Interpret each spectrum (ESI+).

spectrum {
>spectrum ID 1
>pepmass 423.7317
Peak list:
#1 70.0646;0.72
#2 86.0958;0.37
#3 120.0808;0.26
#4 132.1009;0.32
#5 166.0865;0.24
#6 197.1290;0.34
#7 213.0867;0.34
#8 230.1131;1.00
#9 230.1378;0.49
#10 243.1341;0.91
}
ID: Fragments with one fitting formula: 120.0808 C8H10N+, 86.0958 C5H12N+, 70.0646 C4H8N+. Often a marker: 120.0808 (phenylalanine immonium), 86.0958 (leucine or isoleucine immonium), 70.0646 (proline immonium); isomers are possible. Eluted at 1.7 min.

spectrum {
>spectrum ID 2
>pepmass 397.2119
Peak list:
#1 70.0650;0.91 "C4H8N+"
#2 84.0440;0.11 "C4H6NO+"
#3 120.0815;0.07 "C8H10N+"
#4 127.0863;0.08 "C6H11N2O+"
#5 183.1488;0.24 "C10H19N2O+"
#6 229.1545;1.00 "C11H21N2O3+ (loss of C7H8N2O3)"
#7 230.1597;0.18
#8 266.1134;0.75 "C12H16N3O4+ (loss of C6H13NO2)"
#9 351.2032;0.48 "C17H27N4O4+ (loss of CH2O2)"
#10 352.2061;0.13
}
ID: C18H29N4O6+; most likely C18H28N4O6 as [M+H]+. No structure assigned. Class: Polypeptides. Eluted at 1.6 min.
Candidates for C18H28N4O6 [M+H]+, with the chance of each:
- CCC(C)C(NC(=O)C1CCCN1C(=O)CNC(=O)C1CCC(=O)N1)C(=O)O (in silico) (0.11)
- CC(C)CC(NC(=O)C1CCCN1C(=O)CNC(=O)C1CCC(=O)N1)C(=O)O (in silico) (0.03)
- something else (0.86)

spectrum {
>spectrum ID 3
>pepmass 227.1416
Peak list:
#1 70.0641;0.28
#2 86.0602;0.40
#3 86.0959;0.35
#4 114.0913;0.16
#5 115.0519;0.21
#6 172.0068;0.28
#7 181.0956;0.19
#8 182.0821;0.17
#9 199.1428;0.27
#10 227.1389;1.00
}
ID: Tentative composition C11H19N2O3+. Eluted at 1.6 min.

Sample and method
Instrument: Xevo G2 Q-Tof
This injection: run type: medium control
Project: Stachybotrys at
